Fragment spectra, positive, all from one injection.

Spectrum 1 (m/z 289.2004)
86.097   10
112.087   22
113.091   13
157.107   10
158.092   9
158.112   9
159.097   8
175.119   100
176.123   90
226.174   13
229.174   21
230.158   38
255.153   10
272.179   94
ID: Fragments with one fitting formula: 112.087 C5H10N3+, 86.097 C5H12N+. Formula: undetermined. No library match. Eluted at 1.0 min.

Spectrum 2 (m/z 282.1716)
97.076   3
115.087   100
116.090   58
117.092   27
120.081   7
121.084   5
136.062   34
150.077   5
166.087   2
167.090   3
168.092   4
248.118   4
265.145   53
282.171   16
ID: Neutral losses: NH3 to 265.145. Fragments with one fitting formula: 136.062 C5H6N5+, 120.081 C8H10N+. Formula: undetermined. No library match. Eluted at 1.2 min.

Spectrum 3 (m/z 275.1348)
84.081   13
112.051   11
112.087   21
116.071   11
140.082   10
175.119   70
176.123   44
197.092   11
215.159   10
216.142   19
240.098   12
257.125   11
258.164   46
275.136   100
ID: Likely 5-carbamimidamido-2-(3-carboxypropanoylamino)pentanoic acid, NC(N)=NCCCC(NC(=O)CCC(=O)O)C(=O)O or a close isomer (C10H18N4O5, [M+H]+). Class: Carboxylic acids and derivatives. Eluted at 0.9 min.
Fragment ions: 275.136 = C10H19N4O5+ (precursor); 257.125 = C10H17N4O4+ loss of H2O; 240.098 = C10H14N3O4+ loss of H2O + NH3; 197.092 = C9H13N2O3+ loss of CH6N2O2; 175.119 = C6H15N4O2+ loss of C4H4O3; 140.082 = C6H10N3O+ loss of C4H9NO4; 116.071 = C5H10NO2+ loss of C5H9N3O3; 112.087 = C5H10N3+ loss of C5H9NO5; 112.051 = C4H6N3O+ loss of C6H13NO4; 84.081 = C5H10N+ loss of C5H9N3O5
Chance of each structure for C10H18N4O5 [M+H]+: 5-carbamimidamido-2-(3-carboxypropanoylamino)pentanoic acid, NC(N)=NCCCC(NC(=O)CCC(=O)O)C(=O)O (0.43); not listed (0.57)

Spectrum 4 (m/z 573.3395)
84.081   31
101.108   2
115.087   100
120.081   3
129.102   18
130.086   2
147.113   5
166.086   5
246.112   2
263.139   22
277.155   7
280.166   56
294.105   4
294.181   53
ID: Fragments with one fitting formula: 129.102 C6H13N2O+, 115.087 C5H11N2O+, 84.081 C5H10N+. Tentative formulas, best first: C29H45N6O6+, score 0.10. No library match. Eluted at 1.2 min.

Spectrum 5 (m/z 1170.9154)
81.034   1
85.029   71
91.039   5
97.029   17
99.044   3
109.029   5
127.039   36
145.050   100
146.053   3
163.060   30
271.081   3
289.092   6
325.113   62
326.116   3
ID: Fragments with one fitting formula: 127.039 C6H7O3+, 109.029 C6H5O2+, 97.029 C5H5O2+, 91.039 C3H7O3+, 85.029 C4H5O2+. Formula: undetermined. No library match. Eluted at 1.1 min.

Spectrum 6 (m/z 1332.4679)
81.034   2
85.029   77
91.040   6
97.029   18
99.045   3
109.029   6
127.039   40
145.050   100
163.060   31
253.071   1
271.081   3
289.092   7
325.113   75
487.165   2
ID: Fragments with one fitting formula: 127.039 C6H7O3+, 109.029 C6H5O2+, 97.029 C5H5O2+, 91.040 C3H7O3+, 85.029 C4H5O2+. Formula: undetermined. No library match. Eluted at 1.4 min.

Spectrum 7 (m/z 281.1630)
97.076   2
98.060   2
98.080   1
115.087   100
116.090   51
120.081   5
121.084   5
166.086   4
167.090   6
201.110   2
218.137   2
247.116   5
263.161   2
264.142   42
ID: Fragments with one fitting formula: 120.081 C8H10N+, 115.087 C5H11N2O+. Formula: undetermined. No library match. Eluted at 1.2 min.

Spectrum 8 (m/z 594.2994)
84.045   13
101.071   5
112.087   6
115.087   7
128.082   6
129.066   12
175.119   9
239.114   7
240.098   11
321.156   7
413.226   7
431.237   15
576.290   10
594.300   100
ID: Likely formula C25H39N9O8 ([M+H]+, ion C25H40N9O8+). Class: Polypeptides. Eluted at 1.2 min.
Fragment ions: 594.300 = C25H40N9O8+ (precursor); 576.290 = C25H38N9O7+ loss of H2O; 431.237 = C16H31N8O6+ loss of C9H9NO2; 413.226 = C16H29N8O5+ loss of C9H11NO3; 240.098 = C8H12N6O3+•; 239.114 = C10H15N4O3+; 175.119 = C6H15N4O2+; 129.066 = C5H9N2O2+; 128.082 = C5H10N3O+; 115.087 = C5H11N2O+; 112.087 = C5H10N3+; 101.071 = C4H9N2O+; 84.045 = C4H6NO+

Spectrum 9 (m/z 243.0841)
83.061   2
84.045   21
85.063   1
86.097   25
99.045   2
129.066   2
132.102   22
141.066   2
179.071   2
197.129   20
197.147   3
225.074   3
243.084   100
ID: Neutral losses: H2O to 225.074. Fragments with one fitting formula: 141.066 C6H9N2O2+, 99.045 C5H7O2+, 84.045 C4H6NO+, 83.061 C4H7N2+. Formula: undetermined. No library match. Eluted at 1.9 min.

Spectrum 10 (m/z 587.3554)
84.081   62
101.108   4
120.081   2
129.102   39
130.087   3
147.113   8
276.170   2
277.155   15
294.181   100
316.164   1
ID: Likely formula C15H23N3O3 ([2M+H]+, ion C30H47N6O6+). Class: Carboxylic acids and derivatives. This ion alone may not settle the call. Eluted at 1.3 min.
Fragment ions: 294.181 = C15H24N3O3+; 277.155 = C15H21N2O3+; 147.113 = C6H15N2O2+; 129.102 = C6H13N2O+; 101.108 = C5H13N2+; 84.081 = C5H10N+

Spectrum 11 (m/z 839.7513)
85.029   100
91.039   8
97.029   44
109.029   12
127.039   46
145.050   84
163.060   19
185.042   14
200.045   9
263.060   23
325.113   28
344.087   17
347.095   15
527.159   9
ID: Fragments with one fitting formula: 127.039 C6H7O3+, 109.029 C6H5O2+, 97.029 C5H5O2+, 91.039 C3H7O3+, 85.029 C4H5O2+. Formula: undetermined. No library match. Eluted at 2.1 min.

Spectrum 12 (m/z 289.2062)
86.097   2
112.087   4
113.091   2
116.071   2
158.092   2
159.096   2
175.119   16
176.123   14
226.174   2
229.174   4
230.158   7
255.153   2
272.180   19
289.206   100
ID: Neutral losses: NH3 to 272.180. Fragments with one fitting formula: 112.087 C5H10N3+, 86.097 C5H12N+. Formula: undetermined. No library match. Eluted at 1.0 min.

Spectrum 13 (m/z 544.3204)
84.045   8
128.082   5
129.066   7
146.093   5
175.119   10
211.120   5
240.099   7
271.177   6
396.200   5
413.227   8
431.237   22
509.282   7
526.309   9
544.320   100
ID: Best ion formula, uncertain: C22H42N9O7+. Eluted at 1.6 min.
Fragment ions: 544.320 = C22H42N9O7+ (precursor); 431.237 = C16H31N8O6+ loss of C6H11NO; 413.227 = C16H29N8O5+ loss of C6H13NO2; 396.200 = C16H26N7O5+ loss of C6H16N2O2; 271.177 = C12H23N4O3+; 211.120 = C9H15N4O2+; 175.119 = C6H15N4O2+; 146.093 = C5H12N3O2+; 129.066 = C5H9N2O2+; 128.082 = C5H10N3O+; 84.045 = C4H6NO+

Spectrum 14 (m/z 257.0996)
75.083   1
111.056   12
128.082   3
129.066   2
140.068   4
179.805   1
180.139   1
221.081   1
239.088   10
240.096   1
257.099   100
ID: Fragments with one fitting formula: 129.066 C5H9N2O2+, 128.082 C5H10N3O+, 111.056 C5H7N2O+. Formula: undetermined. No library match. Eluted at 1.7 min.

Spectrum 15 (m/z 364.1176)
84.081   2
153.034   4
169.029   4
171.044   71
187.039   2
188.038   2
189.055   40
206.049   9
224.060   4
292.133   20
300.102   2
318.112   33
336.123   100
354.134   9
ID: Best ion formula, uncertain: C21H18NO5+. Eluted at 1.2 min.
Fragment ions: 336.123 = C20H18NO4+ loss of CO; 292.133 = C19H18NO2+ loss of C2O3; 189.055 = C11H9O3+ loss of C10H9NO2; 171.044 = C11H7O2+ loss of C10H11NO3

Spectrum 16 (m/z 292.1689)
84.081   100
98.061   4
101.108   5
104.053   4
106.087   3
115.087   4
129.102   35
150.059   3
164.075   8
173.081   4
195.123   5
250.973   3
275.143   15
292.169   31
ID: Likely formula C12H25N3O3S ([M+H]+, ion C12H26N3O3S+). Class: Carboxylic acids and derivatives. Eluted at 1.2 min.
Fragment ions: 292.169 = C12H26N3O3S+ (precursor); 275.143 = C12H23N2O3S+ loss of NH3; 164.075 = C6H14NO2S+ loss of C6H12N2O; 129.102 = C6H13N2O+ loss of C6H13NO2S; 115.087 = C5H11N2O+ loss of C7H15NO2S; 101.108 = C5H13N2+ loss of C7H13NO3S; 84.081 = C5H10N+

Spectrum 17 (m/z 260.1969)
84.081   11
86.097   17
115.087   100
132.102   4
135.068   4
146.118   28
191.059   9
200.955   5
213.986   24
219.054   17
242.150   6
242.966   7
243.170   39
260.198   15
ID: Likely formula C12H25N3O3 ([M+H]+, ion C12H26N3O3+). Class: Carboxylic acids and derivatives. Eluted at 2.0 min.
Fragment ions: 260.198 = C12H26N3O3+ (precursor); 243.170 = C12H23N2O3+ loss of NH3; 146.118 = C7H16NO2+ loss of C5H10N2O; 132.102 = C6H14NO2+ loss of C6H12N2O; 115.087 = C5H11N2O+ loss of C7H15NO2; 86.097 = C5H12N+ loss of C7H14N2O3; 84.081 = C5H10N+ loss of C7H16N2O3

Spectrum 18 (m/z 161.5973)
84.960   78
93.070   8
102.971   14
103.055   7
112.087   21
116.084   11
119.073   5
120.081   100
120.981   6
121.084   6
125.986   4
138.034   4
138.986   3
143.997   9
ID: Formula: undetermined. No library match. Eluted at 1.4 min.

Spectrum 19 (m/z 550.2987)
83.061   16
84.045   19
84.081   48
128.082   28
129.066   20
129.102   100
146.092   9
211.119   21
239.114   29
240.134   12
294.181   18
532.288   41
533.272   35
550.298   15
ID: Best ion formula, uncertain: C25H40N7O7+. Eluted at 2.0 min.
Fragment ions: 550.298 = C25H40N7O7+ (precursor); 533.272 = C25H37N6O7+ loss of NH3; 532.288 = C25H38N7O6+ loss of H2O; 294.181 = C13H22N6O2+•; 240.134 = C11H18N3O3+; 146.092 = C5H12N3O2+; 129.102 = C6H13N2O+; 129.066 = C5H9N2O2+; 128.082 = C5H10N3O+; 84.081 = C5H10N+; 84.045 = C4H6NO+; 83.061 = C4H7N2+

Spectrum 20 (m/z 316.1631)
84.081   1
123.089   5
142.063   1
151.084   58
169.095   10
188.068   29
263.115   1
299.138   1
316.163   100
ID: [M+Na]+ of C15H23N3O3; a weak lead is Lysylphenylalanine, NCCCCC(N)C(=O)NC(Cc1ccccc1)C(=O)O or something close to it. Class: Carboxylic acids and derivatives. Eluted at 1.2 min.
Fragment ions: 316.163 = C15H23N3NaO3+ (precursor); 188.068 = C9H11NNaO2+ loss of C6H12N2O; 169.095 = C6H14N2NaO2+ loss of C9H9NO; 151.084 = C6H12N2NaO+ loss of C9H11NO2; 123.089 = C5H12N2Na+ loss of C10H11NO3
Chance of each structure for C15H23N3O3 [M+Na]+: Lysylphenylalanine, NCCCCC(N)C(=O)NC(Cc1ccccc1)C(=O)O (0.61); phenylalanyllysine, NCCCCC(NC(=O)C(N)Cc1ccccc1)C(=O)O (0.03); CN(C(=O)C(N)Cc1ccccc1)C(CCCN)C(=O)O (0.03); not listed (0.33)

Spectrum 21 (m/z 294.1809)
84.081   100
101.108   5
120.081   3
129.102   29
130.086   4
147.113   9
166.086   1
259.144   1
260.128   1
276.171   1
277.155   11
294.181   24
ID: [M+H]+ of C15H23N3O3; a weak lead is Lysylphenylalanine, NCCCCC(N)C(=O)NC(Cc1ccccc1)C(=O)O or something close to it. Class: Carboxylic acids and derivatives. Eluted at 1.0 min.
Fragment ions: 294.181 = C15H24N3O3+ (precursor); 277.155 = C15H21N2O3+ loss of NH3; 147.113 = C6H15N2O2+ loss of C9H9NO; 129.102 = C6H13N2O+ loss of C9H11NO2; 101.108 = C5H13N2+ loss of C10H11NO3; 84.081 = C5H10N+
Chance of each structure for C15H23N3O3 [M+H]+: Lysylphenylalanine, NCCCCC(N)C(=O)NC(Cc1ccccc1)C(=O)O (0.59); phenylalanyllysine, NCCCCC(NC(=O)C(N)Cc1ccccc1)C(=O)O (0.06); not listed (0.35)

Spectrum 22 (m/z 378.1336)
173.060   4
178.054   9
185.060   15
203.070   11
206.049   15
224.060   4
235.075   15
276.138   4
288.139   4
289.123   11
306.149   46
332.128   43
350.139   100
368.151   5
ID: Neutral losses: CO to 350.139, CH2O2 to 332.128. Tentative formulas, best first: C14H24N3O7S+, score 0.32. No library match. Eluted at 1.3 min.

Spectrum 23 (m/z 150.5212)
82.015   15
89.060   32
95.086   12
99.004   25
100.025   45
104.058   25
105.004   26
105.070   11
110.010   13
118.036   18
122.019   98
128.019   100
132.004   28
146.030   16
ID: Formula: undetermined. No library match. Eluted at 1.4 min.

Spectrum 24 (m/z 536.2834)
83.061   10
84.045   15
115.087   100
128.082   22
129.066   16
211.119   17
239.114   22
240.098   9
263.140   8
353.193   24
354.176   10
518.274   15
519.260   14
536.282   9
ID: Best ion formula, uncertain: C24H38N7O7+. Eluted at 1.9 min.
Fragment ions: 536.282 = C24H38N7O7+ (precursor); 518.274 = C24H36N7O6+ loss of H2O; 263.140 = C14H19N2O3+; 129.066 = C5H9N2O2+; 128.082 = C5H10N3O+; 115.087 = C5H11N2O+; 84.045 = C4H6NO+; 83.061 = C4H7N2+

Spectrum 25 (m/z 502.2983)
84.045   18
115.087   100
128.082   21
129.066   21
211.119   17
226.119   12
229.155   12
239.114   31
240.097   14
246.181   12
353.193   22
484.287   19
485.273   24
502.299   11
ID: Best ion formula, uncertain: C21H40N7O7+. Eluted at 1.2 min.
Fragment ions: 502.299 = C21H40N7O7+ (precursor); 485.273 = C21H37N6O7+ loss of NH3; 353.193 = C15H25N6O4+ loss of C6H15NO3; 246.181 = C11H24N3O3+; 240.097 = C8H12N6O3+•; 229.155 = C11H21N2O3+; 226.119 = C10H16N3O3+; 129.066 = C5H9N2O2+; 128.082 = C5H10N3O+; 115.087 = C5H11N2O+; 84.045 = C4H6NO+

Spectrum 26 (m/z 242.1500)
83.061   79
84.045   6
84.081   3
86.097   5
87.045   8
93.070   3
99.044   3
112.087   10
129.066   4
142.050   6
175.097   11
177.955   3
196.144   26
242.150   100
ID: Likely formula C11H19N3O3 ([M+H]+, ion C11H20N3O3+). Class: Carboxylic acids and derivatives. Eluted at 1.9 min.
Fragment ions: 242.150 = C11H20N3O3+ (precursor); 196.144 = C10H18N3O+ loss of CH2O2; 142.050 = C6H8NO3+ loss of C5H12N2; 129.066 = C5H9N2O2+ loss of C6H11NO; 112.087 = C5H10N3+ loss of C6H10O3; 99.044 = C5H7O2+ loss of C6H13N3O; 87.045 = C4H7O2+ loss of C7H13N3O; 86.097 = C5H12N+ loss of C6H8N2O3; 84.081 = C5H10N+ loss of C6H10N2O3; 84.045 = C4H6NO+ loss of C7H14N2O2; 83.061 = C4H7N2+ loss of C7H13NO3
Chance of each structure for C11H19N3O3 [M+H]+: CCC(C)C(NC(=O)C1CCC(N)=N1)C(=O)O (in silico) (0.10); CC(C)CC(NC(=O)C1CCC(N)=N1)C(=O)O (in silico) (0.09); not listed (0.81)

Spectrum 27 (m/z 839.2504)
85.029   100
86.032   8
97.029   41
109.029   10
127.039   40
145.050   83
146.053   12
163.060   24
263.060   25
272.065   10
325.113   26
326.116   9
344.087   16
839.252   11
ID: Fragments with one fitting formula: 127.039 C6H7O3+, 109.029 C6H5O2+, 97.029 C5H5O2+, 85.029 C4H5O2+. Formula: undetermined. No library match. Eluted at 2.1 min.

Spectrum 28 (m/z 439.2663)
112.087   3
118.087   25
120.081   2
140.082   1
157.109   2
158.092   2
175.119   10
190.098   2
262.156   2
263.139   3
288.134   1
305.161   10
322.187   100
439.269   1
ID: Fragments with one fitting formula: 118.087 C5H12NO2+. Formula: undetermined. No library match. Eluted at 1.5 min.

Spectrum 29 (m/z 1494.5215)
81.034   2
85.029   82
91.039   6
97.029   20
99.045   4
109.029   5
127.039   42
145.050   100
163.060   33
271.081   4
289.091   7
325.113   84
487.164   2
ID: Fragments with one fitting formula: 127.039 C6H7O3+, 109.029 C6H5O2+, 97.029 C5H5O2+, 91.039 C3H7O3+, 85.029 C4H5O2+. Formula: undetermined. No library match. Eluted at 2.0 min.

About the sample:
Organism or sample type: Pseudo-nitzschia antarctica
MS platform: Q Exactive
Material: cell extract
Method: Q Exactive, positive mode, top5 DDA
Extract: 20% methanol
Project: Pseudonitzschia Cell Extracts 191228
